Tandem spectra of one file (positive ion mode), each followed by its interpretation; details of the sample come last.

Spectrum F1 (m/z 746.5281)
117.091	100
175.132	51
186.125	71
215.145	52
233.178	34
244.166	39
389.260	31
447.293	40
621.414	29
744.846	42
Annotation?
Low-mass fragments fit 117.091 C6H13O2+. Formula: undetermined. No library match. RT = 8.4 min

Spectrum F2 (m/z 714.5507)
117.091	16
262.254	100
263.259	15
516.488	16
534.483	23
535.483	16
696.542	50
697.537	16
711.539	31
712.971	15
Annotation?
Composition C40H76NO9+; not identified further. RT = 8.5 min

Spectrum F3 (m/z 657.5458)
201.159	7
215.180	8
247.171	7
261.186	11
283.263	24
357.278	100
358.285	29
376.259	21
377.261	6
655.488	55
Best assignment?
Tentative composition C42H73O5+. This ion alone may not settle the call. (p = 0.61). RT = 8.7 min.
Peaks:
376.259 C23H36O4+•
357.278 C24H37O2+
283.263 C18H35O2+
215.180 C16H23+

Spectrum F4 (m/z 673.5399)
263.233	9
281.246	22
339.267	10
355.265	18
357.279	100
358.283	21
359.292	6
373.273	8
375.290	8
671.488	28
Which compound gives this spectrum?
Likely formula C42H72O6 ([M+H]+, ion C42H73O6+). This scan alone may not settle the call. (p = 0.91). RT = 8.6 min.
Peaks:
375.290 C24H39O3+
373.273 C24H37O3+
357.279 C24H37O2+
339.267 C24H35O+

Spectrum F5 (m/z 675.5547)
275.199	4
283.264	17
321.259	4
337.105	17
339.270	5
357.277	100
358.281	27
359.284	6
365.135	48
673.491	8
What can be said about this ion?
Tentative composition C42H75O6+. (p = 0.68). RT = 8.8 min.
Peaks:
357.277 C24H37O2+
283.264 C18H35O2+
275.199 C18H27O2+
Candidates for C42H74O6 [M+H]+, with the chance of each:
CCCCCCC(O)CCCCCCCCCCC(=O)OC1CCC2(C)C(CCC3C2CC(O)C2(C)C(C(C)CCC(=O)O)CCC32)C1 (in silico), p=7%
CCCCCCC(O)CCCCCCCCCCC(=O)OC1CCC2(C)C(C1)CC(O)C1C2CCC2(C)C(C(C)CCC(=O)O)CCC12 (in silico), p=4%
not listed, p=89%

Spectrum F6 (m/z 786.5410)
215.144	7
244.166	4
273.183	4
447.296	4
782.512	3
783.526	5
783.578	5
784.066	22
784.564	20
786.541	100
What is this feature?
Tentative composition C46H77NO7P+. This scan alone may not settle the call. RT = 8.5 min

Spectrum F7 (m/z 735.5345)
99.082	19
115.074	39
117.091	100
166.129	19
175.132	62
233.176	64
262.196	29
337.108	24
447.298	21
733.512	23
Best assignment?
Low-mass fragments fit 117.091 C6H13O2+. Formula: undetermined. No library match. RT = 8.4 min

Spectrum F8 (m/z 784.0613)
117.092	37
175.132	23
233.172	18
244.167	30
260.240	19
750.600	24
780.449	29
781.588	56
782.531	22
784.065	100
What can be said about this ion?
Formula: undetermined. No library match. RT = 8.5 min

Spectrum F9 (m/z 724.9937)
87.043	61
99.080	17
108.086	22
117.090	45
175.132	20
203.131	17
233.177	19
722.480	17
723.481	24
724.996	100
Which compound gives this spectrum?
Low-mass fragments fit 99.080 C6H11O+. Formula: undetermined. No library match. RT = 8.6 min

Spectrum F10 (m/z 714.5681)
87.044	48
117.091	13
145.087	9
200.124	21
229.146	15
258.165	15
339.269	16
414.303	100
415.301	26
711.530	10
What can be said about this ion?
Tentative composition C44H76NO6+. The call may need more than this one scan. RT = 8.6 min

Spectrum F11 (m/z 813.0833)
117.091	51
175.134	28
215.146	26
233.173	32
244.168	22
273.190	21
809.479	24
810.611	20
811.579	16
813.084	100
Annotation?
Low-mass fragments fit 117.091 C6H13O2+. Formula: undetermined. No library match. RT = 8.7 min

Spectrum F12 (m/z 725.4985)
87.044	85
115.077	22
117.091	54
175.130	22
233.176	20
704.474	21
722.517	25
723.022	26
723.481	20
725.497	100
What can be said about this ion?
Low-mass fragments fit 117.091 C6H13O2+, 87.044 C4H7O2+. Formula: undetermined. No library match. RT = 8.6 min

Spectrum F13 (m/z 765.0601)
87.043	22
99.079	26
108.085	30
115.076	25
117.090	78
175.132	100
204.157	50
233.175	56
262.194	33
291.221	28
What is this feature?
Low-mass fragments fit 87.043 C4H7O2+. Formula: undetermined. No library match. RT = 8.6 min

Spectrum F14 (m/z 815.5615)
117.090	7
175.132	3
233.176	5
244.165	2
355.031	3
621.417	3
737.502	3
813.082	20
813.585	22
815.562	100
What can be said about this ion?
Tentative composition C42H82NNaO10P+. The selected precursor is its M+1 isotope peak. RT = 8.7 min

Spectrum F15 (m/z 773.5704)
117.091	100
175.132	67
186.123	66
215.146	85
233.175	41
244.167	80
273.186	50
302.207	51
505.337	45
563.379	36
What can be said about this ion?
Low-mass fragments fit 117.091 C6H13O2+. Formula: undetermined. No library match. RT = 8.6 min

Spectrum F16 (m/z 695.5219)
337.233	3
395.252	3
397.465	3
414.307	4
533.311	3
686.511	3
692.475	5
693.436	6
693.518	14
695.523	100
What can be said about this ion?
Tentative composition C42H72NaO6+. This ion alone may not settle the call. RT = 8.6 min

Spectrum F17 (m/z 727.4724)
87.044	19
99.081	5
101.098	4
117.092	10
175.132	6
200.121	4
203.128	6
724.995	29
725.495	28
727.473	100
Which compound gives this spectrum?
Low-mass fragments fit 99.081 C6H11O+, 87.044 C4H7O2+. Formula: undetermined. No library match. RT = 8.6 min

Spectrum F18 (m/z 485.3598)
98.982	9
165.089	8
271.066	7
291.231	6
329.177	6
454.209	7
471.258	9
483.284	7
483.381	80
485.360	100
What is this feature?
Tentative composition C29H50NaO4+. This ion alone may not settle the call. RT = 8.5 min

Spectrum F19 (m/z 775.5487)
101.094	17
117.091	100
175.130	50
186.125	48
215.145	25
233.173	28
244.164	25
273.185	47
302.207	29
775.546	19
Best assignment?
Low-mass fragments fit 117.091 C6H13O2+. Formula: undetermined. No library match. RT = 8.5 min

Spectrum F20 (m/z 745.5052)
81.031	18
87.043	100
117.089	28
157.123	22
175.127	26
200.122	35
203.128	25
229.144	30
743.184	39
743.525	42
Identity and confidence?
Low-mass fragments fit 157.123 C9H17O2+, 87.043 C4H7O2+. Formula: undetermined. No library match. RT = 8.8 min

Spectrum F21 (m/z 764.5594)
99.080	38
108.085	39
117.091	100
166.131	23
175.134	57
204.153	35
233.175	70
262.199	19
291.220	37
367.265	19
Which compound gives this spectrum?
Tentative composition C44H79NO7P+. This scan alone may not settle the call. RT = 8.6 min

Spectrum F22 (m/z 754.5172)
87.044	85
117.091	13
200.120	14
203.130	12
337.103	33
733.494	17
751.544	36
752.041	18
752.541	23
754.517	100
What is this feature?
Low-mass fragments fit 117.091 C6H13O2+, 87.044 C4H7O2+. Formula: undetermined. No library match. RT = 8.7 min

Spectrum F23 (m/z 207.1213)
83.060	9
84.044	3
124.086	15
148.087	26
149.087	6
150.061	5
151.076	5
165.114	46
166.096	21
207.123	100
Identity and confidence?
Low-mass fragments fit 124.086 C6H10N3+, 84.044 C4H6NO+, 83.060 C4H7N2+. Formula: undetermined. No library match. RT = 8.6 min

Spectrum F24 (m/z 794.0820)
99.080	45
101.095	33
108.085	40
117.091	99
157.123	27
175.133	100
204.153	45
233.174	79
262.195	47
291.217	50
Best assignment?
Low-mass fragments fit 157.123 C9H17O2+, 117.091 C6H13O2+. Formula: undetermined. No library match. RT = 8.8 min

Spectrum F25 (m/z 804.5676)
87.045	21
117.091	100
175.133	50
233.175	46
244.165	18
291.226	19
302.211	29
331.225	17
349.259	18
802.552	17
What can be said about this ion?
Low-mass fragments fit 117.091 C6H13O2+. Formula: undetermined. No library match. RT = 8.7 min

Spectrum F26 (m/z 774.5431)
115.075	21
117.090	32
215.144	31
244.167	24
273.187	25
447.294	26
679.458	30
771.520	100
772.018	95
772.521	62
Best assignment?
Low-mass fragments fit 115.075 C6H11O2+. Formula: undetermined. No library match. RT = 8.7 min

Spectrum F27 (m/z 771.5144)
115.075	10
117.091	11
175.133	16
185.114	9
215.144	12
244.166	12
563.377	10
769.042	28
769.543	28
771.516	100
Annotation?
Low-mass fragments fit 117.091 C6H13O2+, 115.075 C6H11O2+. Formula: undetermined. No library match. RT = 8.7 min

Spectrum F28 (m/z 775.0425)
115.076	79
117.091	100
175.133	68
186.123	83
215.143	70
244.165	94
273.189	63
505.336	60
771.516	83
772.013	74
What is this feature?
Low-mass fragments fit 117.091 C6H13O2+, 115.076 C6H11O2+. Formula: undetermined. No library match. RT = 8.6 min

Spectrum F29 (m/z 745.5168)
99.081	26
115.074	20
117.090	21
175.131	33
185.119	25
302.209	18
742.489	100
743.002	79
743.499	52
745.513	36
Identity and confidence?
Low-mass fragments fit 99.081 C6H11O+. Formula: undetermined. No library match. RT = 8.5 min

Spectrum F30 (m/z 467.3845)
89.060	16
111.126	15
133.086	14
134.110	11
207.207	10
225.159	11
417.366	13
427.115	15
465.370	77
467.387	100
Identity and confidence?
Tentative composition C30H52NaO2+. This scan alone may not settle the call. RT = 8.7 min

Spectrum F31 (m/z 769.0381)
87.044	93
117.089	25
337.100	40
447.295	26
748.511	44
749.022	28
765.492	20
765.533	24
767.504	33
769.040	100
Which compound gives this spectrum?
Low-mass fragments fit 87.044 C4H7O2+. Formula: undetermined. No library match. RT = 8.7 min

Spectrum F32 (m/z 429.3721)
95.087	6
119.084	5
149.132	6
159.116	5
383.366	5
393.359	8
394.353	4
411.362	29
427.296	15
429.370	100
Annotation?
Composition C29H49O2+; not identified further. RT = 8.5 min

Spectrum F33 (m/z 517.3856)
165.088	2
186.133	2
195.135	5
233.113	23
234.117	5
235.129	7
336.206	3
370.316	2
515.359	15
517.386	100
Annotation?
Composition C30H54NaO5+; not identified further. This scan alone may not settle the call. RT = 8.8 min

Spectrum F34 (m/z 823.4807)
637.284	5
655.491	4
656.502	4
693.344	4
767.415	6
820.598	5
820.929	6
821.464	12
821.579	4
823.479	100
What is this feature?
Tentative composition C42H72NaO14+. This scan alone may not settle the call. RT = 8.7 min

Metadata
Species: Homo sapiens
Acquired on: maXis
Run details: material: feces
Dataset: Danone fermentation study
